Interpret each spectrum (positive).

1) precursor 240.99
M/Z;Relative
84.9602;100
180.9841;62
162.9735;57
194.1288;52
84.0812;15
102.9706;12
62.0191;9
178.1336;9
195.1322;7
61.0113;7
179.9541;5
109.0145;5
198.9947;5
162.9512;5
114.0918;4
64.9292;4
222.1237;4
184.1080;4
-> Reads as inorganic or metal-containing ion. (p = 0.80). Elutes at 60 s.

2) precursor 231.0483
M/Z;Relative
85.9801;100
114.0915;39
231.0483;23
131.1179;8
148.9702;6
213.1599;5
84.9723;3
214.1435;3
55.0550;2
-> Not annotated. Elutes at 60 s.

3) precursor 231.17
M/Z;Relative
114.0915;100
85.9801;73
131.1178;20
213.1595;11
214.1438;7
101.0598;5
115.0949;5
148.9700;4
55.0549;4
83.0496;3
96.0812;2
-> Low-mass fragments fit 131.1178 C6H15N2O+, 114.0915 C6H12NO+, 101.0598 C5H9O2+. Elutes at 60 s.

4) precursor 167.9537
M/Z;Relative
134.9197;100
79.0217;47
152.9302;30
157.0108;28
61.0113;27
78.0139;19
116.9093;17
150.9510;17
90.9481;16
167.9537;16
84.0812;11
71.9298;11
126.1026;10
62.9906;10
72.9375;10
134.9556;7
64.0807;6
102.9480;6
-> Reads as iron adduct ion (FeC2H8O3S+). (p = 0.97). Elutes at 61 s.

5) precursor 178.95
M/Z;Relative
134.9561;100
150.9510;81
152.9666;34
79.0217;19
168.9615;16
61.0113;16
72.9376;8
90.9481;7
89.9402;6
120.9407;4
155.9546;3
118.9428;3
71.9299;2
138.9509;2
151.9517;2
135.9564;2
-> Reads as inorganic or metal-containing ion. (p = 0.80). Elutes at 61 s.

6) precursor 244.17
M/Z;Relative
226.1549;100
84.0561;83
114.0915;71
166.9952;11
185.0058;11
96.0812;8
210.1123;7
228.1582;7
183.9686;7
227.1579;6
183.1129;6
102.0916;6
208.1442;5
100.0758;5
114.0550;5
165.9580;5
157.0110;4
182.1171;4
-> Low-mass fragments fit 114.0915 C6H12NO+, 100.0758 C5H10NO+, 96.0812 C6H10N+. Elutes at 61 s.

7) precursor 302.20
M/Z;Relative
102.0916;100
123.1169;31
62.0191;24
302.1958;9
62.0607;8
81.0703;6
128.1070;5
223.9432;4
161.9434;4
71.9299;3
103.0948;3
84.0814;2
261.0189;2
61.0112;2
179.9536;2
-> Low-mass fragments fit 123.1169 C9H15+, 102.0916 C5H12NO+, 81.0703 C6H9+, 62.0607 C2H8NO+. Elutes at 62 s.

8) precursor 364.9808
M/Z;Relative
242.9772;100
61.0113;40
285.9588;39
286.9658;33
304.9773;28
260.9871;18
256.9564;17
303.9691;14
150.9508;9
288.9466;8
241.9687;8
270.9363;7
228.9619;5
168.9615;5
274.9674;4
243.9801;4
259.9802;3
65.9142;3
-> Reads as inorganic or metal-containing ion. (p = 0.80). Elutes at 62 s.

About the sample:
Sample origin: Euphorbiaceae
Acquired on: Q-Exactive Plus
Study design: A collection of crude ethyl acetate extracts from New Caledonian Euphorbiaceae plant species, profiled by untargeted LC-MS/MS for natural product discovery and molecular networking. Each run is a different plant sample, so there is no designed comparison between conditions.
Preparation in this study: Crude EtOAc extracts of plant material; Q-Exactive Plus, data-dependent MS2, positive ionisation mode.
Setting: New Caledonia
Method: Q-Exactive Plus, ddMS2, positive mode
Extract: ethyl acetate
Material: plant crude extract
Title: New Caledonian Euphorbiaceae part1
MassIVE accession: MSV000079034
